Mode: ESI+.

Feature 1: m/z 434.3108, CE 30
59.0603[163],74.0962[335] C4H12N+,88.1118[999] C5H14N+,135.9097[126],144.8151[133],254.9455[121],260.2574[145] C15H34NO2+
Interpretation: Best ion formula, uncertain: C22H44NO7+. Another ion of the same compound would help confirm this. The spectrum may be mixed. It comes off at 18.3 min.

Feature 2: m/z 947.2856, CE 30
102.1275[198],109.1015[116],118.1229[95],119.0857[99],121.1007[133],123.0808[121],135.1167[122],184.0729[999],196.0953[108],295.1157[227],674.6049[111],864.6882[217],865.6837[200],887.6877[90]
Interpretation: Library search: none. Formula: undetermined. Small ions: 135.1167 C10H15+, 121.1007 C9H13+, 119.0857 C9H11+, 118.1229 C6H16NO+, 102.1275 C6H16N+. It comes off at 18.3 min.

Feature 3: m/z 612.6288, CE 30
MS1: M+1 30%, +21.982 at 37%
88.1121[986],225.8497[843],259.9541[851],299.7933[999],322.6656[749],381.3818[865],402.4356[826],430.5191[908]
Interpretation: Reads as inorganic or metal-containing ion. It comes off at 18.5 min.

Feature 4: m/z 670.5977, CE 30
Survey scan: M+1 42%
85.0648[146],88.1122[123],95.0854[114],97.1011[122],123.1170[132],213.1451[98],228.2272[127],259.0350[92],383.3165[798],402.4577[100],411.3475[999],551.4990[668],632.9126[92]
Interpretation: Composition C40H80NO6+; not identified further. It comes off at 18.8 min.

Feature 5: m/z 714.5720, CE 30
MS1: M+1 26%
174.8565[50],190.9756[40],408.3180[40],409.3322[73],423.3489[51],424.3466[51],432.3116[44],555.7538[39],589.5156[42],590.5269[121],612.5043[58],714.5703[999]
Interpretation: Composition C43H78NaO6+; not identified further. What was isolated is the M+1 isotope of that ion. It comes off at 18.8 min.

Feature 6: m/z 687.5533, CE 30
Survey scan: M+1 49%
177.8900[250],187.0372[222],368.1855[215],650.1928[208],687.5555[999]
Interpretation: Composition C41H76NaO6+; not identified further. Another ion of the same compound would help confirm this. It comes off at 18.9 min.

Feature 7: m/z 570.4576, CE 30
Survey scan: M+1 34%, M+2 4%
77.9260[110],88.1122[166],89.0595[999] C4H9O2+,91.9131[115],94.0334[92],115.1297[108],133.0857[939] C6H13O3+,177.1127[285] C8H17O4+,344.7723[91],371.2287[249],425.1706[102],540.6995[92]
Interpretation: Best ion formula, uncertain: C29H64NO9+. A better scan would help confirm this. It comes off at 19.0 min.

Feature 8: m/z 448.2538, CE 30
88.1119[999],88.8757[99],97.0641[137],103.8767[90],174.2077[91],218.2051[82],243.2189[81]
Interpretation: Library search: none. Formula: undetermined. Small ions: 97.0641 C6H9O+, 88.1119 C5H14N+. The spectrum may be mixed. It comes off at 19.0 min.

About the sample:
Species: Caenorhabditis elegans
Mass spectrometer: Thermo Orbitrap ID-X Tribrid
Study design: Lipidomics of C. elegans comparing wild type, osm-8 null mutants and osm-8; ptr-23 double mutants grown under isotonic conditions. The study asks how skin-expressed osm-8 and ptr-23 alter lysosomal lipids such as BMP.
Time: day 1 adult
Medium: NGM plates with OP50, 51 mM NaCl
Material: whole worms (day 1 adults)
Genotype: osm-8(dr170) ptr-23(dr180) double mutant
Method: positive mode lipidomics, C18
Title: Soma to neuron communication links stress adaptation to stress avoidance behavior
